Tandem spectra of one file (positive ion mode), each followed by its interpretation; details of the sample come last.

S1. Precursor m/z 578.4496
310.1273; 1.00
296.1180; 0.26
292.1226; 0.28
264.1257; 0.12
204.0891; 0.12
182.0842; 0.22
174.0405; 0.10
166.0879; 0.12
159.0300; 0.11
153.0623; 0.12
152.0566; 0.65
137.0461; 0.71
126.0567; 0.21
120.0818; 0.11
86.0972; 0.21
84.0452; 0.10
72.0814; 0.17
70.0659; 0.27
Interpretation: Low-mass fragments fit 120.0818 C8H10N+, 86.0972 C5H12N+, 84.0452 C4H6NO+, 72.0814 C4H10N+, 70.0659 C4H8N+. Possible markers: 86.0972 (leucine or isoleucine immonium), 70.0659 (proline immonium). No confident formula. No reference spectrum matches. Observed at 30 s.

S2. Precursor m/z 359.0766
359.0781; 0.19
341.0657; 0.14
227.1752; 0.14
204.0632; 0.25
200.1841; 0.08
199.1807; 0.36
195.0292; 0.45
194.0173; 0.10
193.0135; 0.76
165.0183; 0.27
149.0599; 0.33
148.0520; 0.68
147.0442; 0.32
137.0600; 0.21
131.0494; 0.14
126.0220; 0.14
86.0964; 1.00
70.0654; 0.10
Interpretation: Neutral losses: H2O to 341.0657. Low-mass fragments fit 86.0964 C5H12N+, 70.0654 C4H8N+. Possible markers: 86.0964 (leucine or isoleucine immonium). No confident formula. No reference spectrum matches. Observed at 162 s.

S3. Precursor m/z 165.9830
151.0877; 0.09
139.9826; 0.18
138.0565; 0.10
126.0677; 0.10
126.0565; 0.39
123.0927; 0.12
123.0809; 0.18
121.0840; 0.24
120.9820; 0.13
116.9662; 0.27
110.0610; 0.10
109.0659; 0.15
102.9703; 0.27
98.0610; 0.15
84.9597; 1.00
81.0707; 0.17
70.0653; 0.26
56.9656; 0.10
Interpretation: Reads as inorganic or metal-containing ion. This scan alone may not settle the call. Confidence 0.78. Observed at 81 s.

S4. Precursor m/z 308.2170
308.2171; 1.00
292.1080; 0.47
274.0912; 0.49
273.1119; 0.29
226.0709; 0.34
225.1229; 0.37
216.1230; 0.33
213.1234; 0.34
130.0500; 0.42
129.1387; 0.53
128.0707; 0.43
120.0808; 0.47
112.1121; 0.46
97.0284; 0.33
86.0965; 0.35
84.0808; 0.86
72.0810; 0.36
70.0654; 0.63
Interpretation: Tentative composition C13H30N3O5+. Confidence 0.52. Observed at 42 s.
Chance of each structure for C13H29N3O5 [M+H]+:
  0.12 NCCCNCCCCNCC(=O)C(O)C(O)C(O)CO (in silico)
  0.88 none of these
Peak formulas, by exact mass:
  70.0654 = C4H8N+
  72.0810 = C4H10N+
  84.0808 = C5H10N+
  86.0965 = C5H12N+
  97.0284 = C5H5O2+
  112.1121 = C7H14N+
  120.0808 = C8H10N+
  128.0707 = C6H10NO2+
  129.1387 = C7H17N2+
  130.0500 = C5H8NO3+
  213.1234 = C10H17N2O3+ loss of C3H13NO2
  216.1230 = C10H18NO4+ loss of C3H12N2O
  308.2171 = C13H30N3O5+ precursor

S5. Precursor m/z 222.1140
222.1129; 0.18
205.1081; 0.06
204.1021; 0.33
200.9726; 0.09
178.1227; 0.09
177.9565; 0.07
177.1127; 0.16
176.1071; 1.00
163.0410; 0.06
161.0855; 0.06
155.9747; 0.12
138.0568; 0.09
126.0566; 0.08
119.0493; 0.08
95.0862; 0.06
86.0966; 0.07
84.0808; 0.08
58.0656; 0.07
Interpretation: Likely formula C12H15NO3 ([M+H]+, ion C12H16NO3+). This scan alone may not settle the call. Confidence 0.73. Observed at 126 s.
Peak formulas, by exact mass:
  58.0656 = C3H8N+
  84.0808 = C5H10N+
  86.0966 = C5H12N+
  95.0862 = C7H11+
  119.0493 = C8H7O+
  176.1071 = C11H14NO+ loss of CH2O2
  178.1227 = C11H16NO+ loss of CO2
  204.1021 = C12H14NO2+ loss of H2O
  222.1129 = C12H16NO3+ precursor

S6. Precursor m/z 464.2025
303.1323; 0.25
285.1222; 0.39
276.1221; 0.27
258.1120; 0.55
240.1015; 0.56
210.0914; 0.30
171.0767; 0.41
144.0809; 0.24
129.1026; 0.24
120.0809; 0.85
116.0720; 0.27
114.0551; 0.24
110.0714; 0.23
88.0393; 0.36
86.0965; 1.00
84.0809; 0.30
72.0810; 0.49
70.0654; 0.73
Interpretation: Low-mass fragments fit 144.0809 C10H10N+, 120.0809 C8H10N+, 114.0551 C5H8NO2+, 88.0393 C3H6NO2+, 86.0965 C5H12N+, 84.0809 C5H10N+, 72.0810 C4H10N+, 70.0654 C4H8N+. Possible markers: 120.0809 (phenylalanine immonium), 86.0965 (leucine or isoleucine immonium), 84.0809 (lysine or pipecolate immonium). Formula candidates: C22H30N3O8+ (score 0.12, explains 96%). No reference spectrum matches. Observed at 131 s.

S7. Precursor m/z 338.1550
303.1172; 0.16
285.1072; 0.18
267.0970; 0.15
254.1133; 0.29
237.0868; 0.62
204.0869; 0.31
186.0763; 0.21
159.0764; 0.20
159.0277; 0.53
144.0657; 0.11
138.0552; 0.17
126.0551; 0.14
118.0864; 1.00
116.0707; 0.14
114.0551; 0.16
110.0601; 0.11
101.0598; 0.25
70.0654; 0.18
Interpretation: Likely formula C12H23N3O8 ([M+H]+, ion C12H24N3O8+). This scan alone may not settle the call. Confidence 0.71. Observed at 24 s.
Peak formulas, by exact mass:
  70.0654 = C4H8N+
  101.0598 = C5H9O2+
  110.0601 = C6H8NO+
  114.0551 = C5H8NO2+
  116.0707 = C5H10NO2+
  118.0864 = C5H12NO2+
  126.0551 = C6H8NO2+
  138.0552 = C7H8NO2+
  144.0657 = C6H10NO3+
  159.0764 = C6H11N2O3+
  186.0763 = C8H12NO4+
  204.0869 = C8H14NO5+
  237.0868 = C11H13N2O4+
  254.1133 = C11H16N3O4+ loss of CH8O4
  267.0970 = C12H15N2O5+ loss of H9NO3
  285.1072 = C12H17N2O6+ loss of 2 H2O + NH3
  303.1172 = C12H19N2O7+ loss of H2O + NH3

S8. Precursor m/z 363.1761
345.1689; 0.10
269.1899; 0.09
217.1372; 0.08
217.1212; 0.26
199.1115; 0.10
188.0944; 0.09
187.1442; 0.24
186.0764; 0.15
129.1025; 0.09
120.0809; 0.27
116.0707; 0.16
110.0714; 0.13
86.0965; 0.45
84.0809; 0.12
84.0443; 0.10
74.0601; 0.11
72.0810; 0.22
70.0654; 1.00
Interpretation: Neutral losses: C6H8O6 to 187.1442. Formula candidates: C15H27N2O8+ (score 0.64, explains 84%). The first would be C15H26N2O8 as [M+H]+. If C15H27N2O8+: peaks explained: 217.1212 C14H17O2+, 199.1115 C14H15O+, 187.1442 C9H19N2O2+, 186.0764 C8H12NO4+, 129.1025 C6H13N2O+, 120.0809 C8H10N+, 116.0707 C5H10NO2+, 86.0965 C5H12N+, 84.0809 C5H10N+, 84.0443 C4H6NO+, 74.0601 C3H8NO+, 72.0810 C4H10N+, 70.0654 C4H8N+. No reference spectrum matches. Observed at 113 s.

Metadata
Sample origin: Mus musculus
Acquired on: Q-Exactive
Preparation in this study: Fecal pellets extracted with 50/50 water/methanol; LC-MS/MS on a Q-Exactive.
Genotype: LDLR knockout
Medium: high-fat diet
Time: collection 10
Treatment: room air control
Dose: 6 weeks
Material: feces
Cage: 7
Extract: 50/50 water/methanol
Setting: On counter
Latitude and longitude as deposited: 32.84 N, 117.26 W
Data set: Mouse Fecal Metabolites
